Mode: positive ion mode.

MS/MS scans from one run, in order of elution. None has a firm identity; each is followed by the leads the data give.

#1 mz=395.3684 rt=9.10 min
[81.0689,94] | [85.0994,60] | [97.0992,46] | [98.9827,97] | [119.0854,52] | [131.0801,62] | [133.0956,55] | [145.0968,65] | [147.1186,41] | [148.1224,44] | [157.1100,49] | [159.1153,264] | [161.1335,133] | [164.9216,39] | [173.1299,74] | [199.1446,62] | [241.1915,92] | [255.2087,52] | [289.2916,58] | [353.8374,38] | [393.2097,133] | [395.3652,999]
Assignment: Composition C29H47+; not identified further. A better scan would help confirm this.

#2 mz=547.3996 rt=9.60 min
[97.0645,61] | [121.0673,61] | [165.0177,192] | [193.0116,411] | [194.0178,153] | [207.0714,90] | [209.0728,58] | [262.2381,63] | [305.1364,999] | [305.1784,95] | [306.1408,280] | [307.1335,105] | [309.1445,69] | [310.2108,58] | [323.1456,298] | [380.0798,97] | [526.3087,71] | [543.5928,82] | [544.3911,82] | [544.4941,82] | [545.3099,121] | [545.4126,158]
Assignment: Ion C33H55O6+, likely [M+H]+ of C33H54O6; structure open.

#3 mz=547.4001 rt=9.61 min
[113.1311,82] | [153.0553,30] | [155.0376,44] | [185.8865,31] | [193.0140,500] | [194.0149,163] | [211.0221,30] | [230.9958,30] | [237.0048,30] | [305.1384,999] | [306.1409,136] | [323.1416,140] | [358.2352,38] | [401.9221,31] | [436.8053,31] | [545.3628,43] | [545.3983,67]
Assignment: Ion C33H55O6+, likely [M+H]+ of C33H54O6; structure open. A better scan would help confirm this. Estimated probability 0.78.
Candidates for C33H54O6 [M+H]+, with the chance of each: 0.30 trioctyl benzene-1,2,4-tricarboxylate, CCCCCCCCOC(=O)c1ccc(C(=O)OCCCCCCCC)c(C(=O)OCCCCCCCC)c1; 0.25 Tris(2-ethylhexyl)trimellitate, CCCCC(CC)COC(=O)c1ccc(C(=O)OCC(CC)CCCC)c(C(=O)OCC(CC)CCCC)c1; 0.45 not listed
Peak assignments: 305.1384: C17H21O5+

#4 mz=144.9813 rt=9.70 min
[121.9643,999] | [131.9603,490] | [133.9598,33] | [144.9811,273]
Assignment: Reads as inorganic or metal-containing ion. Estimated probability 0.80.

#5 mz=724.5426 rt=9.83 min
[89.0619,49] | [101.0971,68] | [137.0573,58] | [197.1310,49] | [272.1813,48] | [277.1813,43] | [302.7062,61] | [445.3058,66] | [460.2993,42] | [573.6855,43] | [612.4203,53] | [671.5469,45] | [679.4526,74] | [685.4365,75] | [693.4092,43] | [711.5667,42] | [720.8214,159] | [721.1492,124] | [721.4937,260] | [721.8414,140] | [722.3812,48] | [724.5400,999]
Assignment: No confident formula. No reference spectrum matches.

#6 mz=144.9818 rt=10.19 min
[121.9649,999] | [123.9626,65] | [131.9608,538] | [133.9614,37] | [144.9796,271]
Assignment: Reads as inorganic or metal-containing ion. Estimated probability 0.80.

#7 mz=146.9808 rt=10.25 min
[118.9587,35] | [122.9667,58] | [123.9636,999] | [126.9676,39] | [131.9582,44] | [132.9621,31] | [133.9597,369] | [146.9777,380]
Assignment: Reads as inorganic or metal-containing ion. Estimated probability 0.80.

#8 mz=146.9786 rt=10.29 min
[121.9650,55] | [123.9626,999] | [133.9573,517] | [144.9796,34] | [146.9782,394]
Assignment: Reads as inorganic or metal-containing ion. Estimated probability 0.80.

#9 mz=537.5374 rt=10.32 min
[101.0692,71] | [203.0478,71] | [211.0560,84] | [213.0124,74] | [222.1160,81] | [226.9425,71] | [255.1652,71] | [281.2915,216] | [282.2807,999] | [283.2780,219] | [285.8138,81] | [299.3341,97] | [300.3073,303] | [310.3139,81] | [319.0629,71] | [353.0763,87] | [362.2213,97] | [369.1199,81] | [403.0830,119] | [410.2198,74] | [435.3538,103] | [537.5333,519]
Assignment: Best ion formula, uncertain: C34H69N2O2+. A better scan would help confirm this.

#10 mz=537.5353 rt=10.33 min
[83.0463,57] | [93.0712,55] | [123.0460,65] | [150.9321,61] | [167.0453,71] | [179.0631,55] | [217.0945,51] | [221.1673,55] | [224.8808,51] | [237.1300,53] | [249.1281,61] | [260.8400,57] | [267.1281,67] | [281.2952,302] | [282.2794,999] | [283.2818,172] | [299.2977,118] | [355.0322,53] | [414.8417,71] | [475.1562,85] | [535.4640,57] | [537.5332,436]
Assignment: Ion C34H69N2O2+, likely [M+H]+ of C34H68N2O2; structure open. Estimated probability 0.81.
Candidates for C34H68N2O2 [M+H]+, with the chance of each: 0.38 N-[2-(hexadecanoylamino)ethyl]hexadecanamide, CCCCCCCCCCCCCCCC(=O)NCCNC(=O)CCCCCCCCCCCCCCC; 0.06 2-hexyl-N-[2-(2-hexyldecanoylamino)ethyl]decanamide, CCCCCCCCC(CCCCCC)C(=O)NCCNC(=O)C(CCCCCC)CCCCCCCC; 0.56 not listed
Peak assignments: 281.2952: C18H37N2+; 282.2794: C18H36NO+; 537.5332: C34H69N2O2+ precursor

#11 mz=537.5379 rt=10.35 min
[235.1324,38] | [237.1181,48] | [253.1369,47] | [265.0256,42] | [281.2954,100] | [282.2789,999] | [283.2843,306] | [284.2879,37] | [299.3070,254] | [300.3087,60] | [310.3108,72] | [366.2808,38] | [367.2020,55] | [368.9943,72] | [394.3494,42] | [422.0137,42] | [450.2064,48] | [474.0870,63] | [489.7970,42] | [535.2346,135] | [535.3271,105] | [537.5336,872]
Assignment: Best ion formula, uncertain: C34H69N2O2+. A better scan would help confirm this. Estimated probability 0.85.
Candidates for C34H68N2O2 [M+H]+, with the chance of each: 0.28 N-[2-(hexadecanoylamino)ethyl]hexadecanamide, CCCCCCCCCCCCCCCC(=O)NCCNC(=O)CCCCCCCCCCCCCCC; 0.05 2-hexyl-N-[2-(2-hexyldecanoylamino)ethyl]decanamide, CCCCCCCCC(CCCCCC)C(=O)NCCNC(=O)C(CCCCCC)CCCCCCCC; 0.67 not listed
Peak assignments: 281.2954: C18H37N2+; 282.2789: C18H36NO+; 310.3108: C20H40NO+; 537.5336: C34H69N2O2+ precursor

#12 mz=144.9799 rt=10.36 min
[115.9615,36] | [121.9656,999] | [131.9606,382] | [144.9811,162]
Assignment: Reads as inorganic or metal-containing ion. Estimated probability 0.80.

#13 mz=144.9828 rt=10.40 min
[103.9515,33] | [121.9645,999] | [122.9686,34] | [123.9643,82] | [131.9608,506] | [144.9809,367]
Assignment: Reads as inorganic or metal-containing ion. Estimated probability 0.80.

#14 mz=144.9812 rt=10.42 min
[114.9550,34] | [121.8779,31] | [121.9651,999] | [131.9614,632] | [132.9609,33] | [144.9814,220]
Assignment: Reads as inorganic or metal-containing ion. Estimated probability 0.80.

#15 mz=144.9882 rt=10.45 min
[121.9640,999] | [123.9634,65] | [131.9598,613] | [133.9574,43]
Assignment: Reads as inorganic or metal-containing ion. Estimated probability 0.80.
